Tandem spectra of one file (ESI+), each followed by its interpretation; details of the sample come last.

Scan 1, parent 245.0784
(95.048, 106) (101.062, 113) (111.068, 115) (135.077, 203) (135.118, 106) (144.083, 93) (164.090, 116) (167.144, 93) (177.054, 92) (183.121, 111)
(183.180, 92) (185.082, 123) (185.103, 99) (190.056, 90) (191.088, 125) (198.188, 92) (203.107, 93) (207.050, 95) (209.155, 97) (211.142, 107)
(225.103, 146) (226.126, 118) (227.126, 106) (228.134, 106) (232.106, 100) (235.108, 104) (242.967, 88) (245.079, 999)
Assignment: Best ion formula, uncertain: C12H14NaO4+. Elutes at 4.9 min.

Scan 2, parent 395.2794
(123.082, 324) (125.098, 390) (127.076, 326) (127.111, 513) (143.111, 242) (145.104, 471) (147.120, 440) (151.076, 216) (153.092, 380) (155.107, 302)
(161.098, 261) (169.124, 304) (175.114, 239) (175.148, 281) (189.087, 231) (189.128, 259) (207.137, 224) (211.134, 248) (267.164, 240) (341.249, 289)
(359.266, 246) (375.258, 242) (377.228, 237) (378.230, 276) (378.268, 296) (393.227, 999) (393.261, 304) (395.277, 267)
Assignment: Best ion formula, uncertain: C23H39O5+. A better scan would help confirm this. Much of the strong signal is not assigned to this ion. Elutes at 4.4 min.

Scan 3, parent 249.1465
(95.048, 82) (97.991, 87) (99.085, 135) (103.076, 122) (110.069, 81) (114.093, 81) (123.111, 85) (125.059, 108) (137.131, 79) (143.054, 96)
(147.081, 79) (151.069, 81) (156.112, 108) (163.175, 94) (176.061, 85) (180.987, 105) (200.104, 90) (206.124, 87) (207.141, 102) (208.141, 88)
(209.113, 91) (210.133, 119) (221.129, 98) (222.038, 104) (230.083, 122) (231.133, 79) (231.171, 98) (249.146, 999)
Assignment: Best ion formula, uncertain: C13H22NaO3+. A better scan would help confirm this. Elutes at 4.7 min.

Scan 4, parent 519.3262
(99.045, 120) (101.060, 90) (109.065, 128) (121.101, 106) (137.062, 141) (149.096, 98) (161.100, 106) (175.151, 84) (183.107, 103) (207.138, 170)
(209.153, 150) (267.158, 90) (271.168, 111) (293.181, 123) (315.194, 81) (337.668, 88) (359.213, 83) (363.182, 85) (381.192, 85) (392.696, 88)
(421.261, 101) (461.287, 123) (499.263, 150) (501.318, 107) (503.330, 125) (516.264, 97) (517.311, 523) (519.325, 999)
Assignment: Small ions: 121.101 C9H13+, 99.045 C5H7O2+. Ranked ion formulas (unconfirmed): C25H47N2O9+ (score 0.20, explains 76%). Elutes at 4.9 min.

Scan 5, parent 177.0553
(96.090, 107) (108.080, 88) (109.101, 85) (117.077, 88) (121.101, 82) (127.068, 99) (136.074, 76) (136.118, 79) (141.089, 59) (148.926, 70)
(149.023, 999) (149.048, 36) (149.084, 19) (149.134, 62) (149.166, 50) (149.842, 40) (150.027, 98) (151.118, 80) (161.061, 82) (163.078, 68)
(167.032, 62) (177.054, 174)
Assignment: Neutral losses: C2H4 to 149.023. Tentatively Monoethyl phthalate, CCOC(=O)c1ccccc1C(=O)O (C10H10O4, [M+H-H2O]+). Class: Benzene and substituted derivatives. A better scan would help confirm this. Elutes at 4.9 min.
Candidates for C10H10O4 [M+H-H2O]+, with the chance of each: Monoethyl phthalate, CCOC(=O)c1ccccc1C(=O)O: 0.56; not listed: 0.44

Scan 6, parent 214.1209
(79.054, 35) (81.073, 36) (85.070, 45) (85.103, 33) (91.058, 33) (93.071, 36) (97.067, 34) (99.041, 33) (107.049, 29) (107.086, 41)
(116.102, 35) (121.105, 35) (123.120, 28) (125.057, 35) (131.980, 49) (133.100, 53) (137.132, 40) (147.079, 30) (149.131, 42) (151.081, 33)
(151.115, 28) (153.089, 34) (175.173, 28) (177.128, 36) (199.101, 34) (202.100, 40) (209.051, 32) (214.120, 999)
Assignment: Composition C12H17NNaO+; not identified further. Another ion of the same compound would help confirm this. Elutes at 4.4 min.

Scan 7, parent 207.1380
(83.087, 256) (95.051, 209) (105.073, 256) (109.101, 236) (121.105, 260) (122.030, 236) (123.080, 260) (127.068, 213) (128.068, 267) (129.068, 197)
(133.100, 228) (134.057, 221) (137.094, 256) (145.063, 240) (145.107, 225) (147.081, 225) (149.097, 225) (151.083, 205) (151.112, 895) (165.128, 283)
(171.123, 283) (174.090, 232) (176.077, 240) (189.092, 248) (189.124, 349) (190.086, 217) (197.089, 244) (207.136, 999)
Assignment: Neutral losses: C2H2O to 165.128. Composition C13H19O2+; not identified further. Elutes at 4.7 min.

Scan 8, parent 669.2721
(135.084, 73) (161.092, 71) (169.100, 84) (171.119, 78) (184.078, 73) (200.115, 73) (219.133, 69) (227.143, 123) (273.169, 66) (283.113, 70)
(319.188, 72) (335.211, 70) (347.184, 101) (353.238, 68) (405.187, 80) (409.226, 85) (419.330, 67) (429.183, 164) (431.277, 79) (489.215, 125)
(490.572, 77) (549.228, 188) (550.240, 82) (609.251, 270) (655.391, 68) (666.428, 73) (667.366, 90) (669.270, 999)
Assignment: Neutral losses: C2H4O2 to 609.251. Small ions: 161.092 C6H13N2O3+. Elutes at 5.0 min.

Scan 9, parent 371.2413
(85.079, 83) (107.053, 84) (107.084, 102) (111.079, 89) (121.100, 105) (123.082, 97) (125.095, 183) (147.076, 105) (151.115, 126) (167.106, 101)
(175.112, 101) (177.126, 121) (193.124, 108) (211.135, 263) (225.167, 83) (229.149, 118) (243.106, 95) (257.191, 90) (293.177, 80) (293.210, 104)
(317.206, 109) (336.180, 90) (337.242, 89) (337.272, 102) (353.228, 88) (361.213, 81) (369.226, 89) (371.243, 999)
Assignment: Best ion formula, uncertain: C20H35O6+. A better scan would help confirm this. Elutes at 4.6 min.

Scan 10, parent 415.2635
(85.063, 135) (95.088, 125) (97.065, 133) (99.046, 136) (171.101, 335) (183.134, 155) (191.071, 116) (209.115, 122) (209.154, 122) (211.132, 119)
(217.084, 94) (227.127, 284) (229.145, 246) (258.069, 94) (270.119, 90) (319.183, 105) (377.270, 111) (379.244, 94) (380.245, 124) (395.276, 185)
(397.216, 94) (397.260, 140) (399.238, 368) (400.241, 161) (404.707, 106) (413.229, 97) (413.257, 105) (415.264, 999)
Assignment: Neutral losses: 2 H2O to 379.244. Elutes at 4.9 min.

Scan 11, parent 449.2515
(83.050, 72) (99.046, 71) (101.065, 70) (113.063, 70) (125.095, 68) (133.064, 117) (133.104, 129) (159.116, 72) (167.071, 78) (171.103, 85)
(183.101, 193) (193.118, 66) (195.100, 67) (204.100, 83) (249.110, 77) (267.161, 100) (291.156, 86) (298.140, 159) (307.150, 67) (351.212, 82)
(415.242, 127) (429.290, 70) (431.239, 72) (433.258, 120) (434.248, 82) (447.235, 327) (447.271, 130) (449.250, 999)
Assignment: Neutral losses: H2O to 431.239. Small ions: 83.050 C5H7O+. Ranked ion formulas (unconfirmed): C20H37N2O9+ (score 0.17, explains 75%). Elutes at 4.6 min.

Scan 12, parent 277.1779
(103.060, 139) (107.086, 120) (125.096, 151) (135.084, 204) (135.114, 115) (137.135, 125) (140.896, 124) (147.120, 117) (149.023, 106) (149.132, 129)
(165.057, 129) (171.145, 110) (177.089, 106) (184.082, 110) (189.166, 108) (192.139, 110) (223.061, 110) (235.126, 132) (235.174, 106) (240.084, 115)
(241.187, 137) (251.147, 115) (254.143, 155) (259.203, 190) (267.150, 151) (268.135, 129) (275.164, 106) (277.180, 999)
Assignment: Best ion formula, uncertain: C15H26NaO3+. A better scan would help confirm this. Much of the strong signal is not assigned to this ion. Elutes at 5.0 min.

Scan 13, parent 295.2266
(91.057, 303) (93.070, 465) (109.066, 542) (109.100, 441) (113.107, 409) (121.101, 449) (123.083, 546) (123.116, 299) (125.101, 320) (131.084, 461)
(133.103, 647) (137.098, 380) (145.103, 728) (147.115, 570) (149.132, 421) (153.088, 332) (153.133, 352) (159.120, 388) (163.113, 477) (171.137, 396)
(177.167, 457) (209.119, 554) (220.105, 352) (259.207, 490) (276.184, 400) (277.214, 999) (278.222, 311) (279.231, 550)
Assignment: Neutral losses: H2O to 277.214. Composition C18H31O3+; not identified further. A better scan would help confirm this. Elutes at 4.9 min.

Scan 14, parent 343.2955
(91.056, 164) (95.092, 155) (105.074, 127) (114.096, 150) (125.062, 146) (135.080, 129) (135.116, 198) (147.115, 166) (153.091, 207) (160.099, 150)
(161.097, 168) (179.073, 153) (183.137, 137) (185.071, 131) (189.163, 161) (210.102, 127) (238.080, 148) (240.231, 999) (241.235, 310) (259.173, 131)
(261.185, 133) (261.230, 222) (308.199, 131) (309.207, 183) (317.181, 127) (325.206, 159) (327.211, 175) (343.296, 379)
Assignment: Best ion formula, uncertain: C19H39N2O3+. Much of the strong signal is not assigned to this ion. Elutes at 4.9 min.

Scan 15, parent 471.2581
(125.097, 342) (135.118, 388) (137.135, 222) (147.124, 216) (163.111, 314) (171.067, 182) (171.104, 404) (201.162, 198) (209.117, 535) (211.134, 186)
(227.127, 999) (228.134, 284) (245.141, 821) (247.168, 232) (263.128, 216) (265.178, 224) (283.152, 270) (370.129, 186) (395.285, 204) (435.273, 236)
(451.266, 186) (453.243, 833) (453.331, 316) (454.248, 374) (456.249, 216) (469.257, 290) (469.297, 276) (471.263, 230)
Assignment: Small ions: 147.124 C5H15N4O+, 135.118 C10H15+, 125.097 C8H13O+. Elutes at 4.9 min.

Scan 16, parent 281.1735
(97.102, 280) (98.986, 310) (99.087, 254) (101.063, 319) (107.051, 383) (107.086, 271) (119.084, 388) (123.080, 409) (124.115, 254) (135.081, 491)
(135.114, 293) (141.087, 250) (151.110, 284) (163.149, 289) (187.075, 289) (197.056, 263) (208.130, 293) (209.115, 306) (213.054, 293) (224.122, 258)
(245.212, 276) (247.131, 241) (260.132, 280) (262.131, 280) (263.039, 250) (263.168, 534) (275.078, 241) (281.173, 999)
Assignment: Best ion formula, uncertain: C16H25O4+. A better scan would help confirm this. Much of the strong signal is not assigned to this ion. Elutes at 4.8 min.

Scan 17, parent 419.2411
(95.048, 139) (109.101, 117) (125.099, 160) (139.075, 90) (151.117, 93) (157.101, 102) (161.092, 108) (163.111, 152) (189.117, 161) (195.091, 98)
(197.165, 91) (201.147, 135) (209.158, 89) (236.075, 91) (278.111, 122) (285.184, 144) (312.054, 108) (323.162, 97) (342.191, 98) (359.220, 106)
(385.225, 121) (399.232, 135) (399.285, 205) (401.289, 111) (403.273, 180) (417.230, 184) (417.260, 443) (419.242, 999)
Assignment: Neutral losses: C2H4O2 to 359.220. Small ions: 161.092 C6H13N2O3+, 157.101 C12H13+, 109.101 C8H13+. Elutes at 5.0 min.

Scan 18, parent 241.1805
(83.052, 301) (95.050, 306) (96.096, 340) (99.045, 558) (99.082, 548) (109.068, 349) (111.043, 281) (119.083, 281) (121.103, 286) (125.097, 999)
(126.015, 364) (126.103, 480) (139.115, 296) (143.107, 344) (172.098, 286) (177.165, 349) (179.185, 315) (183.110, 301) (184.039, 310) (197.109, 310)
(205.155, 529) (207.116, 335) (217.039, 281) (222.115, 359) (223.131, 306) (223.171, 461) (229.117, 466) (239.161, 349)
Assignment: Neutral losses: CH2O2 + H2O to 177.165. Composition C14H25O3+; not identified further. Much of the strong signal is not assigned to this ion. Elutes at 4.8 min.

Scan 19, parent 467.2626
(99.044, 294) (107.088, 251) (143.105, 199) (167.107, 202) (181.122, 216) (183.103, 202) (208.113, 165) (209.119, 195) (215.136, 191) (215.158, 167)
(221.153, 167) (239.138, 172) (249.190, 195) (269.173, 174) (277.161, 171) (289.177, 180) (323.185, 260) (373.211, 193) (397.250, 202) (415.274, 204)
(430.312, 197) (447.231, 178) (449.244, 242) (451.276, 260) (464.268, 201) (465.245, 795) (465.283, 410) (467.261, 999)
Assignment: Best ion formula, uncertain: C25H39O8+. A better scan would help confirm this. Elutes at 4.6 min.

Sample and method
Species: Homo sapiens
Acquired on: maXis
Preparation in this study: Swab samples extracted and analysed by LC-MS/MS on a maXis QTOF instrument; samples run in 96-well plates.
Material: skin of right hand
Study: Amazon skin and environmental samples
